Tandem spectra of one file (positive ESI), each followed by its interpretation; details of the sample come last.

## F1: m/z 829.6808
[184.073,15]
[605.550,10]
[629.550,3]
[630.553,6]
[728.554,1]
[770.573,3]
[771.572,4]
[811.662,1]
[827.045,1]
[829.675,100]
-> Ion formula probably C47H94N2O7P+. It comes off at 7.3 min.

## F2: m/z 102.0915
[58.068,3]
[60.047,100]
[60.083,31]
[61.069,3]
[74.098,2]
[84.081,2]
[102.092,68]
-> Ion formula probably C5H12NO+. It comes off at 7.8 min.

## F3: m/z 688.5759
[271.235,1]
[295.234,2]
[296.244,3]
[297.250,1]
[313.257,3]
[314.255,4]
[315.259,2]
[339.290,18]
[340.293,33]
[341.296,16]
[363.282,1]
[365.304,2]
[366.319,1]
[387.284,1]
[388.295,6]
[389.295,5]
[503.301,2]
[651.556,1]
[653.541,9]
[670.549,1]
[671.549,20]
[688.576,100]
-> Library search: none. Formula: undetermined. Neutral losses: NH3 to 671.549, H2O + NH3 to 653.541. It comes off at 7.8 min.

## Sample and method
Source: Homo sapiens
Genotype: PNPLA3 wild type overexpression
Medium: delipidated serum DMEM
Material: HuH-7_Lok liver cell line cells
Treatment: BSA-oleate
Dose: 200 µM oleate for 24 h
Strain: HuH-7_Lok
Study: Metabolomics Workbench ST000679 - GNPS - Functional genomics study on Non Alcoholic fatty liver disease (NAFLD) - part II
